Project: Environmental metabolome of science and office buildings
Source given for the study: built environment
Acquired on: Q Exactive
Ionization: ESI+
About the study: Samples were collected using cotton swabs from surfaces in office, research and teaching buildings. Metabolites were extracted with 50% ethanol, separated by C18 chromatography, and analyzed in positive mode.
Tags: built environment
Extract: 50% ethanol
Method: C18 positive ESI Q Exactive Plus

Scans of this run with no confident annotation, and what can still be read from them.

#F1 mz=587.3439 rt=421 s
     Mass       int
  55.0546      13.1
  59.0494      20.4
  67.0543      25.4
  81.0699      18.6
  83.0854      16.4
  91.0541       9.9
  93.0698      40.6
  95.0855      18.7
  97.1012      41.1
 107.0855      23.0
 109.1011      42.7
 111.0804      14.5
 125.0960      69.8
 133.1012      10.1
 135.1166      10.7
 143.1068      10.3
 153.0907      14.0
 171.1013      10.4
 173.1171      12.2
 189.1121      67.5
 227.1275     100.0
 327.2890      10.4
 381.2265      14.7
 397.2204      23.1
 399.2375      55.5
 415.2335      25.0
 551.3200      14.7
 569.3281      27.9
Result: Formula candidates: C31H47N4O7+ 0.57; C30H51O11+ 0.10. Assuming C31H47N4O7+: assigned ions: 415.2335 C22H31N4O4+, 381.2265 C21H33O6+, 327.2890 C20H39O3+, 227.1275 C12H19O4+, 189.1121 C9H17O4+, 173.1171 C9H17O3+, 171.1013 C9H15O3+, 153.0907 C9H13O2+, 143.1068 C8H15O2+, 135.1166 C10H15+, 133.1012 C10H13+, 111.0804 C7H11O+, 109.1011 C8H13+, 107.0855 C8H11+, 97.1012 C7H13+, 95.0855 C7H11+, 93.0698 C7H9+, 91.0541 C7H7+, 83.0854 C6H11+, 81.0699 C6H9+, 67.0543 C5H7+, 59.0494 C3H7O+, 55.0546 C4H7+. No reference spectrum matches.

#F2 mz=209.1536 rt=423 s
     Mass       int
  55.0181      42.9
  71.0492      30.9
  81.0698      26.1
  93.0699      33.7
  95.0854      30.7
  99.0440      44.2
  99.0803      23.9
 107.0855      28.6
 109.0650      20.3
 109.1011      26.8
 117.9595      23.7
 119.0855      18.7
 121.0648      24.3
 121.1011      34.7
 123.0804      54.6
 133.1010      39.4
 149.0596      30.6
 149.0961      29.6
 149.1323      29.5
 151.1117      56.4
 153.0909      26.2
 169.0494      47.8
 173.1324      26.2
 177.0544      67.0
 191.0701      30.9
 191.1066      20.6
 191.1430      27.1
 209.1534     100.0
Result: Likely formula C13H20O2 ([M+H]+, ion C13H21O2+). Confidence 0.86.
Annotated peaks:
  55.0181 C3H3O+ (C10H18O lost)
  71.0492 C4H7O+ (C9H14O lost)
  81.0698 C6H9+ (C7H12O2 lost)
  93.0699 C7H9+ (C6H12O2 lost)
  95.0854 C7H11+ (C6H10O2 lost)
  99.0440 C5H7O2+ (C8H14 lost)
  99.0803 C6H11O+ (C7H10O lost)
  107.0855 C8H11+ (C5H10O2 lost)
  109.0650 C7H9O+ (C6H12O lost)
  109.1011 C8H13+ (C5H8O2 lost)
  119.0855 C9H11+ (C4H10O2 lost)
  121.0648 C8H9O+ (C5H12O lost)
  123.0804 C8H11O+ (C5H10O lost)
  133.1010 C10H13+ (C3H8O2 lost)
  149.0961 C10H13O+ (C3H8O lost)
  149.1323 C11H17+ (C2H4O2 lost)
  151.1117 C10H15O+ (C3H6O lost)
  153.0909 C9H13O2+ (C4H8 lost)
  173.1324 C13H17+ (2 H2O lost)
  191.1430 C13H19O+ (H2O lost)
  209.1534 precursor

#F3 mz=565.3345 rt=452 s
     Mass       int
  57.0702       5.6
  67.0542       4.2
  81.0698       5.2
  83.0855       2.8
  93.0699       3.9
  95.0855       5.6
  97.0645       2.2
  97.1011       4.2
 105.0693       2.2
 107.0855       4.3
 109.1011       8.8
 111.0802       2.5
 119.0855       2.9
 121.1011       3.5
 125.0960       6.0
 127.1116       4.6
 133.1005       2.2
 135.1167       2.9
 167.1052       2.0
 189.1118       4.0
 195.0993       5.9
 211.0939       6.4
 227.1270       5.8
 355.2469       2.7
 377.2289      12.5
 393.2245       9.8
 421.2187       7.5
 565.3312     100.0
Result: Tentative composition C29H50NaO9+.
Annotated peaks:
  57.0702 C4H9+
  67.0542 C5H7+
  81.0698 C6H9+
  83.0855 C6H11+
  93.0699 C7H9+
  95.0855 C7H11+
  97.0645 C6H9O+
  97.1011 C7H13+
  105.0693 C8H9+
  107.0855 C8H11+
  109.1011 C8H13+
  111.0802 C7H11O+
  119.0855 C9H11+
  127.1116 C8H15O+
  133.1005 C10H13+
  135.1167 C10H15+
  189.1118 C9H17O4+
  195.0993 C9H16NaO3+
  211.0939 C9H16NaO4+
  227.1270 C12H19O4+
  355.2469 C20H35O5+
  377.2289 C20H34NaO5+ (C9H16O4 lost)
  393.2245 C20H34NaO6+ (C9H16O3 lost)
  421.2187 C21H34NaO7+ (C8H16O2 lost)
  565.3312 precursor

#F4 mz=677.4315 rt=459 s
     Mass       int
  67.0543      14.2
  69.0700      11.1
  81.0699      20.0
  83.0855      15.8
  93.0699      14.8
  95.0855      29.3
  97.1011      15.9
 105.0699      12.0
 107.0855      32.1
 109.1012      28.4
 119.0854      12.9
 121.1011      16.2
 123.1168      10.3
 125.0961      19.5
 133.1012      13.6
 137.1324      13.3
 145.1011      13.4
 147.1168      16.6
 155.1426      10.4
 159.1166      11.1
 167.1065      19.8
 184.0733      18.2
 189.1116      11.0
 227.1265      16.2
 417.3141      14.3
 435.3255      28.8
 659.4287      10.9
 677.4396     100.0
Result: Fragments with one fitting formula: 159.1166 C12H15+, 155.1426 C10H19O+, 147.1168 C11H15+, 145.1011 C11H13+, 137.1324 C10H17+, 133.1012 C10H13+, 123.1168 C9H15+, 119.0854 C9H11+, 109.1012 C8H13+, 107.0855 C8H11+, 105.0699 C8H9+, 97.1011 C7H13+, 95.0855 C7H11+, 93.0699 C7H9+, 83.0855 C6H11+, 81.0699 C6H9+, 69.0700 C5H9+, 67.0543 C5H7+. Formula candidates: C42H62O5P+ 0.15. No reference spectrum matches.

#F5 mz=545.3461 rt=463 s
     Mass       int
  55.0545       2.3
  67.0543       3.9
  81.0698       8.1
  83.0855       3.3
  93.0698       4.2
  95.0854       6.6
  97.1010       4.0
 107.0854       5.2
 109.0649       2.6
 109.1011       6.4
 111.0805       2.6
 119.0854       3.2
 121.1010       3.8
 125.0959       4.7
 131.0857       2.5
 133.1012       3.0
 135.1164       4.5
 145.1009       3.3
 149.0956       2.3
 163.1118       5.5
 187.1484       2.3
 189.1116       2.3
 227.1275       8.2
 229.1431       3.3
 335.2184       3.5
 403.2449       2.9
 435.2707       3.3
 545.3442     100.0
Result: Tentative composition C30H50NaO7+. Confidence 0.77.
Annotated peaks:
  55.0545 C4H7+
  67.0543 C5H7+
  81.0698 C6H9+
  83.0855 C6H11+
  93.0698 C7H9+
  95.0854 C7H11+
  97.1010 C7H13+
  107.0854 C8H11+
  109.0649 C7H9O+
  109.1011 C8H13+
  111.0805 C7H11O+
  119.0854 C9H11+
  131.0857 C10H11+
  133.1012 C10H13+
  135.1164 C10H15+
  145.1009 C11H13+
  149.0956 C10H13O+
  163.1118 C11H15O+
  187.1484 C14H19+
  189.1116 C9H17O4+
  227.1275 C12H19O4+
  229.1431 C12H21O4+
  335.2184 C18H32NaO4+
  403.2449 C22H36NaO5+ (C8H14O2 lost)
  435.2707 C23H40NaO6+ (C7H10O lost)
  545.3442 precursor

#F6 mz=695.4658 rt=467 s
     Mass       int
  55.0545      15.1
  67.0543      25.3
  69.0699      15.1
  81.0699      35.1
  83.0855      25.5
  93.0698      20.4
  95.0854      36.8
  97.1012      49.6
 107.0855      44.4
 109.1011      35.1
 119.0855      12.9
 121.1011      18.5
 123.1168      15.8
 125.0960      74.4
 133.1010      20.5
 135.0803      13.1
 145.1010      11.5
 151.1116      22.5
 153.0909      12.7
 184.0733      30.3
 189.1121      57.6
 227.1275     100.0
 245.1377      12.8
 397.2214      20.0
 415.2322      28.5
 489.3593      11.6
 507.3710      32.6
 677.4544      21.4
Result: Precursor loses H2O to 677.4544. Formula candidates: C39H68O8P+ 0.72; C38H67N2O7S+ 0.09. Top candidate: [M+H]+ of C39H67O8P. Assuming C39H68O8P+: fragment formulas: 677.4544 C39H66O7P+, 245.1377 C12H21O5+, 227.1275 C12H19O4+, 189.1121 C9H17O4+, 153.0909 C9H13O2+, 151.1116 C10H15O+, 145.1010 C11H13+, 135.0803 C9H11O+, 133.1010 C10H13+, 123.1168 C9H15+, 119.0855 C9H11+, 109.1011 C8H13+, 107.0855 C8H11+, 97.1012 C7H13+, 95.0854 C7H11+, 93.0698 C7H9+, 83.0855 C6H11+, 81.0699 C6H9+, 69.0699 C5H9+, 67.0543 C5H7+, 55.0545 C4H7+. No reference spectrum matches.

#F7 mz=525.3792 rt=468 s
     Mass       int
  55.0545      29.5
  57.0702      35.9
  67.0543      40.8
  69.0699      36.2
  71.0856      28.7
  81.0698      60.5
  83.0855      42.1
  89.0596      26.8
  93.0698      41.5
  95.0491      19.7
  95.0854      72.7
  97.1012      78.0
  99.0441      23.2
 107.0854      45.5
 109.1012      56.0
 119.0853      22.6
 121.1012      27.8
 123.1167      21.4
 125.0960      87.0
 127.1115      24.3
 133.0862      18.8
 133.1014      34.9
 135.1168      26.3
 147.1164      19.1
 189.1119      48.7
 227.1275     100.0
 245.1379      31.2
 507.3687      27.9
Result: Precursor loses H2O to 507.3687. Formula candidates: C30H53O7+ 0.90. Top candidate: [M+H]+ of C30H52O7. Assuming C30H53O7+: main product ions: 507.3687 C30H51O6+, 245.1379 C12H21O5+, 227.1275 C12H19O4+, 189.1119 C9H17O4+, 147.1164 C11H15+, 135.1168 C10H15+, 133.1014 C10H13+, 127.1115 C8H15O+, 123.1167 C9H15+, 119.0853 C9H11+, 109.1012 C8H13+, 107.0854 C8H11+, 99.0441 C5H7O2+, 97.1012 C7H13+, 95.0854 C7H11+, 95.0491 C6H7O+, 93.0698 C7H9+, 83.0855 C6H11+, 81.0698 C6H9+, 71.0856 C5H11+, 69.0699 C5H9+, 67.0543 C5H7+, 57.0702 C4H9+, 55.0545 C4H7+. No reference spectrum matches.

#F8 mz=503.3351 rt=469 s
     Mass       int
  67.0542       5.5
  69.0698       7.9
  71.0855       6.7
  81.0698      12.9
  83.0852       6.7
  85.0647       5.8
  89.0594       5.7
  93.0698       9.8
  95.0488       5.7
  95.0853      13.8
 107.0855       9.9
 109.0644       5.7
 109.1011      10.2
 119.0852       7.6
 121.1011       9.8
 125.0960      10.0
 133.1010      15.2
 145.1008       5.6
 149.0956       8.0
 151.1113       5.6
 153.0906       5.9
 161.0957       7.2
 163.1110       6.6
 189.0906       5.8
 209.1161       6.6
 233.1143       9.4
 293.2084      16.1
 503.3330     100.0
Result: Fragments with one fitting formula: 151.1113 C10H15O+, 149.0956 C10H13O+, 145.1008 C11H13+, 133.1010 C10H13+, 119.0852 C9H11+, 109.1011 C8H13+, 109.0644 C7H9O+, 107.0855 C8H11+, 95.0853 C7H11+, 95.0488 C6H7O+, 93.0698 C7H9+, 89.0594 C4H9O2+, 85.0647 C5H9O+, 83.0852 C6H11+, 81.0698 C6H9+, 71.0855 C5H11+, 69.0698 C5H9+, 67.0542 C5H7+. No formula scored well. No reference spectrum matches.

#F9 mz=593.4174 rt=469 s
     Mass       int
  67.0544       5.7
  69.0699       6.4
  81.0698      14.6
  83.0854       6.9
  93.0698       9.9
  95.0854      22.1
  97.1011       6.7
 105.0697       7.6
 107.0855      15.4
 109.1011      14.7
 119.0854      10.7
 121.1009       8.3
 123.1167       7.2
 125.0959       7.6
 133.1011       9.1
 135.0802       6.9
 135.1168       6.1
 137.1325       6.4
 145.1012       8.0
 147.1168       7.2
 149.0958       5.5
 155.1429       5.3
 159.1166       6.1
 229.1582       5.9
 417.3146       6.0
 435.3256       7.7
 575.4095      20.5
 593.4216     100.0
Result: Fragments with one fitting formula: 159.1166 C12H15+, 155.1429 C10H19O+, 149.0958 C10H13O+, 147.1168 C11H15+, 145.1012 C11H13+, 137.1325 C10H17+, 135.1168 C10H15+, 135.0802 C9H11O+, 133.1011 C10H13+, 123.1167 C9H15+, 119.0854 C9H11+, 109.1011 C8H13+, 107.0855 C8H11+, 105.0697 C8H9+, 97.1011 C7H13+, 95.0854 C7H11+, 93.0698 C7H9+, 83.0854 C6H11+, 81.0698 C6H9+, 69.0699 C5H9+, 67.0544 C5H7+. Formula candidates: C30H61N2O7S+ 0.22. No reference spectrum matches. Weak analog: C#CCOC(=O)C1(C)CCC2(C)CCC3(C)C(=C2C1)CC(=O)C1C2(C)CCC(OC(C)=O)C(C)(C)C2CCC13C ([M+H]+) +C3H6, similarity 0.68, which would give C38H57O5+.

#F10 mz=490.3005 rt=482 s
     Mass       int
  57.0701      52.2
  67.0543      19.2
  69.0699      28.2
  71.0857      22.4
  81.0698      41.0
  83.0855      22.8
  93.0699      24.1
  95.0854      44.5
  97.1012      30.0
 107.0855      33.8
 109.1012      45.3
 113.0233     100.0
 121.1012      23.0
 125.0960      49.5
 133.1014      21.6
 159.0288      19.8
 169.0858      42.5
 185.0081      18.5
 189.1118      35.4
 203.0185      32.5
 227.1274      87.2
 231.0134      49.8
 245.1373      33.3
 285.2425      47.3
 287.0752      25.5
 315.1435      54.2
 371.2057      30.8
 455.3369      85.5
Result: Fragments with one fitting formula: 159.0288 C6H7O5+, 133.1014 C10H13+, 113.0233 C5H5O3+, 109.1012 C8H13+, 107.0855 C8H11+, 97.1012 C7H13+, 95.0854 C7H11+, 93.0699 C7H9+, 83.0855 C6H11+, 81.0698 C6H9+, 71.0857 C5H11+, 69.0699 C5H9+, 67.0543 C5H7+, 57.0701 C4H9+. No formula scored well. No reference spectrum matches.

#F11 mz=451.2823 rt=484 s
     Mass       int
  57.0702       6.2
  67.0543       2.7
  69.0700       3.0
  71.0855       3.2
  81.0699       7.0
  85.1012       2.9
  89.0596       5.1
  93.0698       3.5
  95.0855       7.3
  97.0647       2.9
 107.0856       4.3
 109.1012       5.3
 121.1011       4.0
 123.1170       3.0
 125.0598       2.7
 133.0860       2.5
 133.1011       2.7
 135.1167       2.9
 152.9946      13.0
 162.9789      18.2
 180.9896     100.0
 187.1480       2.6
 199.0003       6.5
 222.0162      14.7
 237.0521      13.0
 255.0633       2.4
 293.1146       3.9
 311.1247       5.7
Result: Tentative composition C22H44O7P+. Confidence 0.50.
Annotated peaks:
  57.0702 C4H9+
  81.0699 C6H9+
  89.0596 C4H9O2+
  95.0855 C7H11+
  107.0856 C8H11+
  109.1012 C8H13+
  152.9946 C3H6O5P+
  162.9789 C4H4O5P+
  180.9896 C4H6O6P+
  199.0003 C4H8O7P+
  237.0521 C8H14O6P+
  311.1247 C12H24O7P+ (C10H20 lost)

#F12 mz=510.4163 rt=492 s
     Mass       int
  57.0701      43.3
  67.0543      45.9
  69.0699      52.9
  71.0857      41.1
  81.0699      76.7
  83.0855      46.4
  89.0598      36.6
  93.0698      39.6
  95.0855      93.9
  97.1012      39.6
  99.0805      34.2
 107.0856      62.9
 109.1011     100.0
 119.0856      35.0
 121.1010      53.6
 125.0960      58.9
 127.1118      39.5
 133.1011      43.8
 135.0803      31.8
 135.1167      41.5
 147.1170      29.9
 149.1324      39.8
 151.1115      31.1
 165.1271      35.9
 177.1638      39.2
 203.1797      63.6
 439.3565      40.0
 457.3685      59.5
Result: Formula candidates: C30H56NO5+ 0.58. Assuming C30H56NO5+: peaks explained: 457.3685 C30H49O3+, 439.3565 C30H47O2+, 203.1797 C15H23+, 177.1638 C13H21+, 165.1271 C11H17O+, 151.1115 C10H15O+, 149.1324 C11H17+, 147.1170 C11H15+, 135.1167 C10H15+, 135.0803 C9H11O+, 133.1011 C10H13+, 127.1118 C8H15O+, 119.0856 C9H11+, 109.1011 C8H13+, 107.0856 C8H11+, 99.0805 C6H11O+, 97.1012 C7H13+, 95.0855 C7H11+, 93.0698 C7H9+, 83.0855 C6H11+, 81.0699 C6H9+, 71.0857 C5H11+, 69.0699 C5H9+, 67.0543 C5H7+, 57.0701 C4H9+. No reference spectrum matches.

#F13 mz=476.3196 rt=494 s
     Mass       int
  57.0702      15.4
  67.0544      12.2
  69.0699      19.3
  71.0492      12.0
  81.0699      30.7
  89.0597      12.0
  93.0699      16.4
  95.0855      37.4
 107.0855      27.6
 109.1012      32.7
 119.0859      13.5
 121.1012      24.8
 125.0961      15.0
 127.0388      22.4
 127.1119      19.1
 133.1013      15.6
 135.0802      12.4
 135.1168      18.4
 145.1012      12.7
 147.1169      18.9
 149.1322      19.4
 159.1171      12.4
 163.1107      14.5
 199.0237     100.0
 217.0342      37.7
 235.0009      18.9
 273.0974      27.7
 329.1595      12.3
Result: Fragments with one fitting formula: 159.1171 C12H15+, 149.1322 C11H17+, 147.1169 C11H15+, 145.1012 C11H13+, 135.1168 C10H15+, 135.0802 C9H11O+, 133.1013 C10H13+, 127.1119 C8H15O+, 127.0388 C6H7O3+, 119.0859 C9H11+, 109.1012 C8H13+, 107.0855 C8H11+, 95.0855 C7H11+, 93.0699 C7H9+, 89.0597 C4H9O2+, 81.0699 C6H9+, 71.0492 C4H7O+, 69.0699 C5H9+, 67.0544 C5H7+, 57.0702 C4H9+. No formula scored well. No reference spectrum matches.

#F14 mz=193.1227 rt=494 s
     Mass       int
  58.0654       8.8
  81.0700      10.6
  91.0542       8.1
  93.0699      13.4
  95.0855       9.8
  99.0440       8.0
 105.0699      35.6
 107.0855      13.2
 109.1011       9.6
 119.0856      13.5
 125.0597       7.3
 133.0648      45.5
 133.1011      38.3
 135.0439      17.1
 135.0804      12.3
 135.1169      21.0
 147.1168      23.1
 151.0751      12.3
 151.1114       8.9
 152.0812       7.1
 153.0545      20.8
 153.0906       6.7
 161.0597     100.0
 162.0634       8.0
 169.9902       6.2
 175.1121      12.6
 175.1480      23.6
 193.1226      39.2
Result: Ion formula C12H17O2+; adduct and structure open. Confidence 1.00.
Annotated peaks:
  81.0700 C6H9+ (C6H8O2 lost)
  91.0542 C7H7+ (C5H10O2 lost)
  93.0699 C7H9+ (C5H8O2 lost)
  95.0855 C7H11+ (C5H6O2 lost)
  99.0440 C5H7O2+ (C7H10 lost)
  105.0699 C8H9+ (C4H8O2 lost)
  107.0855 C8H11+ (C4H6O2 lost)
  109.1011 C8H13+ (C4H4O2 lost)
  119.0856 C9H11+ (C3H6O2 lost)
  125.0597 C7H9O2+ (C5H8 lost)
  133.0648 C9H9O+ (C3H8O lost)
  133.1011 C10H13+ (C2H4O2 lost)
  135.0439 C8H7O2+ (C4H10 lost)
  135.0804 C9H11O+ (C3H6O lost)
  135.1169 C10H15+ (C2H2O2 lost)
  147.1168 C11H15+ (CH2O2 lost)
  151.0751 C9H11O2+ (C3H6 lost)
  151.1114 C10H15O+ (C2H2O lost)
  153.0906 C9H13O2+ (C3H4 lost)
  175.1121 C12H15O+ (H2O lost)
  193.1226 precursor

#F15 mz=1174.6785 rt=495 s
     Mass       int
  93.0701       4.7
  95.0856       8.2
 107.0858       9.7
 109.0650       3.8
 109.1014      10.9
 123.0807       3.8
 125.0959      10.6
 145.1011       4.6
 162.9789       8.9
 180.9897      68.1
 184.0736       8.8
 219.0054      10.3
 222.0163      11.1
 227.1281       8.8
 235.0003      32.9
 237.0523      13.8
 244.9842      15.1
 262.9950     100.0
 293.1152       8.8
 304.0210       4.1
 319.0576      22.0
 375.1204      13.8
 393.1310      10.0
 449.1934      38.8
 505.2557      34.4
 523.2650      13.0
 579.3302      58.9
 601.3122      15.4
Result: Likely formula C28H51O10P ([2M+NH4]+, ion C56H106NO20P2+). Another ion of the same compound would help confirm this. Confidence 0.79.
Annotated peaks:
  93.0701 C7H9+
  95.0856 C7H11+
  107.0858 C8H11+
  109.1014 C8H13+
  145.1011 C11H13+
  162.9789 C4H4O5P+
  180.9897 C4H6O6P+
  184.0736 C5H15NO4P+
  219.0054 C7H8O6P+
  222.0163 C6H9NO6P+
  227.1281 C12H19O4+
  235.0003 C7H8O7P+
  237.0523 C8H14O6P+
  244.9842 C8H6O7P+
  262.9950 C8H8O8P+
  293.1152 C12H22O6P+
  304.0210 C10H11NO8P+
  319.0576 C12H16O8P+
  375.1204 C16H24O8P+
  393.1310 C16H26O9P+
  449.1934 C20H34O9P+
  505.2557 C24H42O9P+

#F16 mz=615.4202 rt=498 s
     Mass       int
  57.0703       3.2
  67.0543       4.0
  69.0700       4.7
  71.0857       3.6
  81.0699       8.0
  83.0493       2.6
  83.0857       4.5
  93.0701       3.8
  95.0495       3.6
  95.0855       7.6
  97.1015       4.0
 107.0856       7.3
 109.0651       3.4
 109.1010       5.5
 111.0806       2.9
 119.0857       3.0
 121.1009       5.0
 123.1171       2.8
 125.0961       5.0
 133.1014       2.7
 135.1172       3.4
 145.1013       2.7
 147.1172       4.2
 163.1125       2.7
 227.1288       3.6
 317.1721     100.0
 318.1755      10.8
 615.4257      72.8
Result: Fragments with one fitting formula: 109.1010 C8H13+, 107.0856 C8H11+, 95.0855 C7H11+, 81.0699 C6H9+. No formula scored well. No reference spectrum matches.

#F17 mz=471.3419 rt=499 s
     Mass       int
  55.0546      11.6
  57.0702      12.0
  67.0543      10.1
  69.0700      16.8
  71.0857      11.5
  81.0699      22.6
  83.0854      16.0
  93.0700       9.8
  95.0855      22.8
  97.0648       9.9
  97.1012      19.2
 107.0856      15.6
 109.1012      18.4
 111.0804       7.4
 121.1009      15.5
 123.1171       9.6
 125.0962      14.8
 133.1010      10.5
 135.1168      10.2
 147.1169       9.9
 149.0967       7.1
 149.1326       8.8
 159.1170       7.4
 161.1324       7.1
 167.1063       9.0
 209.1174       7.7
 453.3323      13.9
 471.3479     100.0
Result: Precursor loses H2O to 453.3323. Formula candidates: C25H47N2O6+ 0.90. Top candidate: [M+H]+ of C25H46N2O6. Assuming C25H47N2O6+: fragments: 453.3323 C25H45N2O5+, 209.1174 C12H17O3+, 167.1063 C10H15O2+, 161.1324 C12H17+, 159.1170 C12H15+, 149.1326 C11H17+, 149.0967 C10H13O+, 147.1169 C11H15+, 135.1168 C10H15+, 133.1010 C10H13+, 123.1171 C9H15+, 111.0804 C7H11O+, 109.1012 C8H13+, 107.0856 C8H11+, 97.1012 C7H13+, 97.0648 C6H9O+, 95.0855 C7H11+, 93.0700 C7H9+, 83.0854 C6H11+, 81.0699 C6H9+, 71.0857 C5H11+, 69.0700 C5H9+, 67.0543 C5H7+, 57.0702 C4H9+, 55.0546 C4H7+. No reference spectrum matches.

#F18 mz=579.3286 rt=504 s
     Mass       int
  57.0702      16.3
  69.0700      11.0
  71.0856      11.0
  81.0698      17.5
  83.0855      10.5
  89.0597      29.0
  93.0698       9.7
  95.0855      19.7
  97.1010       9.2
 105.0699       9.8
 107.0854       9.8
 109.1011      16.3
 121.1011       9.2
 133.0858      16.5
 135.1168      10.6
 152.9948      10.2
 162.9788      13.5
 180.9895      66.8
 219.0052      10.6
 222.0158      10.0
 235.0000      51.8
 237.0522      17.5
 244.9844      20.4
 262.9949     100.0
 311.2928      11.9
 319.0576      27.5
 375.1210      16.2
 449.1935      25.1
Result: Tentative composition C28H52O10P+. Another ion of the same compound would help confirm this. Confidence 0.64.
Annotated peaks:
  57.0702 C4H9+
  69.0700 C5H9+
  71.0856 C5H11+
  81.0698 C6H9+
  83.0855 C6H11+
  89.0597 C4H9O2+
  93.0698 C7H9+
  95.0855 C7H11+
  97.1010 C7H13+
  105.0699 C8H9+
  107.0854 C8H11+
  109.1011 C8H13+
  133.0858 C6H13O3+
  135.1168 C10H15+
  152.9948 C3H6O5P+
  162.9788 C4H4O5P+
  180.9895 C4H6O6P+
  219.0052 C7H8O6P+
  222.0158 C10H6O6+•
  235.0000 C7H8O7P+
  237.0522 C8H14O6P+
  244.9844 C8H6O7P+
  262.9949 C8H8O8P+
  449.1935 C20H34O9P+ (C8H18O lost)

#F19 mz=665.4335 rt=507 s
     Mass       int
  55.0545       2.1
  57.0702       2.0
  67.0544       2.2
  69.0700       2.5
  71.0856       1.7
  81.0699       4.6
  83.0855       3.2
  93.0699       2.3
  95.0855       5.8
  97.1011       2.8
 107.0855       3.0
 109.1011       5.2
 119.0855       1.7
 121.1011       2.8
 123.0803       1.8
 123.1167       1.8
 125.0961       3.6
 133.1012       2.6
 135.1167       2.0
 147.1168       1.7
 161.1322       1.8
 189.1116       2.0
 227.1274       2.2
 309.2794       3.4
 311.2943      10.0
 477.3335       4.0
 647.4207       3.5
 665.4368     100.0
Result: Fragments with one fitting formula: 161.1322 C12H17+, 147.1168 C11H15+, 135.1167 C10H15+, 133.1012 C10H13+, 123.1167 C9H15+, 123.0803 C8H11O+, 119.0855 C9H11+, 109.1011 C8H13+, 107.0855 C8H11+, 97.1011 C7H13+, 95.0855 C7H11+, 93.0699 C7H9+, 83.0855 C6H11+, 81.0699 C6H9+, 71.0856 C5H11+, 69.0700 C5H9+, 67.0544 C5H7+, 57.0702 C4H9+, 55.0545 C4H7+. Formula candidates: C31H61N4O11+ 0.14. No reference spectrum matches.
